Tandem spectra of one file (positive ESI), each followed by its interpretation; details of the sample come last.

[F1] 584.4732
strong (>30%): 89.060 [C4H9O2+] 133.086 [C6H13O3+]
medium (5-30%): 85.102 [C6H13+] 87.045 [C4H7O2+] 97.102 [C7H13+] 117.091 [C6H13O2+] 177.112 [C8H17O4+] 285.279 [C18H37O2+] 567.448 [C30H63O9+ (loss of NH3)]
weak (<5%): 83.086 91.076 99.117 107.071 111.117 125.133 130.087 131.071 141.164 161.118 197.227 221.138 239.149 241.252 283.176 327.201 329.305 371.228 [C16H35O9+] 447.345 584.474 [C30H66NO9+ (precursor)]
Tentatively CCCCCCCCCCCCCCOCCOCCOCCOCCOCCOCCOCCOCCO or a related isomer (C30H62O9, [M+NH4]+). Observed at 11.3 min.
Ranked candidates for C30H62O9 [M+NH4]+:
CCCCCCCCCCCCCCOCCOCCOCCOCCOCCOCCOCCOCCO: 0.65
something else: 0.35

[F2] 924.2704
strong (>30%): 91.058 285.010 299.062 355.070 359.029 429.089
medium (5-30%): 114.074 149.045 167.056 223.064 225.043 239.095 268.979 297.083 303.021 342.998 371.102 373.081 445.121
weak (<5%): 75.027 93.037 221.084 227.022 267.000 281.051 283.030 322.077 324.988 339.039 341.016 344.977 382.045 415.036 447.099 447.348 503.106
Reads as siloxane background ion. Observed at 11.3 min.

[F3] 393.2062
strong (>30%): 116.053 [C5H10NS+] 172.116 [C9H18NS+] 198.092
medium (5-30%): 204.087
weak (<5%): 97.102 [C7H13+] 218.068 248.970 267.117 300.203 321.805
Ion C18H37N2OS3+, likely [M+H]+ of C18H36N2OS3; structure open. This scan alone may not settle the call. Observed at 11.4 min.

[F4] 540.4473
strong (>30%): 89.060 133.086
medium (5-30%): 85.102 [C6H13+] 97.102 [C7H13+] 177.112 285.279 [C18H37O2+] 327.202 [C14H31O8+] 523.421 [C28H59O8+ (loss of NH3)]
weak (<5%): 83.086 87.045 99.117 107.071 111.117 [C8H15+] 113.133 117.091 [C6H13O2+] 125.133 130.086 131.070 135.102 195.123 197.226 221.139 239.149 241.253 283.176 329.305 435.366 447.344 540.446 [C28H62NO8+ (precursor)]
Tentatively CCCCCCCCCCCCCCOCCOCCOCCOCCOCCOCCOCCO or a related isomer (C28H58O8, [M+NH4]+). Observed at 11.3 min.
Ranked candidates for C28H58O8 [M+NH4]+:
CCCCCCCCCCCCCCOCCOCCOCCOCCOCCOCCOCCO: 0.53
something else: 0.47

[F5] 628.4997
strong (>30%): 89.060 [C4H9O2+] 133.086 [C6H13O3+]
medium (5-30%): 85.102 [C6H13+] 87.045 [C4H7O2+] 177.112 [C8H17O4+] 285.278
weak (<5%): 75.924 83.086 91.058 97.102 [C7H13+] 107.072 111.117 117.091 [C6H13O2+] 130.086 221.140 299.063 301.061 309.277 329.304 351.063 352.791 355.071 611.469
Tentatively CCCCCCCCCCCCCCOCCOCCOCCOCCOCCOCCOCCOCCOCCO or a related isomer (C32H66O10, [M+NH4]+). Observed at 11.3 min.
Ranked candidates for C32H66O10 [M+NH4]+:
CCCCCCCCCCCCCCOCCOCCOCCOCCOCCOCCOCCOCCOCCO: 0.62
something else: 0.38

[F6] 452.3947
strong (>30%): 89.060 133.086
medium (5-30%): 85.102 [C6H13+] 97.102 [C7H13+] 177.112 239.149 [C10H23O6+] 435.368 [C24H51O6+ (loss of NH3)]
weak (<5%): 83.086 87.045 99.117 107.071 111.117 113.133 117.091 125.133 127.148 130.086 151.097 195.123 197.226 241.253 285.279 329.306 447.349
Tentatively CCCCCCCCCCCCCCOCCOCCOCCOCCOCCO or a related isomer (C24H50O6, [M+NH4]+). Class: Organooxygen compounds. Observed at 11.3 min.
Ranked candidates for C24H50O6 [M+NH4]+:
CCCCCCCCCCCCCCOCCOCCOCCOCCOCCO: 0.54
something else: 0.46

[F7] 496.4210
strong (>30%): 89.060 133.086
medium (5-30%): 85.102 [C6H13+] 177.112 283.175 [C12H27O7+] 285.279 479.395 [C26H55O7+ (loss of NH3)]
weak (<5%): 83.086 [C6H11+] 87.045 97.102 [C7H13+] 99.117 107.071 111.117 113.133 117.091 125.133 130.087 195.123 197.227 221.138 239.150 329.306 435.367 447.349
Tentatively 3,6,9,12,15,18-Hexaoxadotriacontan-1-ol, CCCCCCCCCCCCCCOCCOCCOCCOCCOCCOCCO or a related isomer (C26H54O7, [M+NH4]+). Class: Organooxygen compounds. Observed at 11.3 min.
Ranked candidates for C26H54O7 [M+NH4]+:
3,6,9,12,15,18-Hexaoxadotriacontan-1-ol, CCCCCCCCCCCCCCOCCOCCOCCOCCOCCOCCO: 0.59
something else: 0.41

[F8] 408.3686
strong (>30%): 89.060 133.086 195.123 [C8H19O5+] 391.342 [C22H47O5+ (loss of NH3)]
medium (5-30%): 85.102 [C6H13+] 107.071 [C4H11O3+] 151.097 [C6H15O4+] 177.112
weak (<5%): 83.086 87.045 97.102 99.117 111.117 117.091 130.086 285.278
Tentatively 2-[2-[2-(2-tetradecoxyethoxy)ethoxy]ethoxy]ethanol, CCCCCCCCCCCCCCOCCOCCOCCOCCO or a related isomer (C22H46O5, [M+NH4]+). Class: Organooxygen compounds. Observed at 11.3 min.
Ranked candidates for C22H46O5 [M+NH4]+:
2-[2-[2-(2-tetradecoxyethoxy)ethoxy]ethoxy]ethanol, CCCCCCCCCCCCCCOCCOCCOCCOCCO: 0.69
something else: 0.31

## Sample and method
Source given for the study: environmental samples
Mass spectrometer: Q Exactive
This injection: method: acidic mobile phase; material: seawater dissolved organic matter; setting: surface seawater, pier
Study: 2D-DOM I
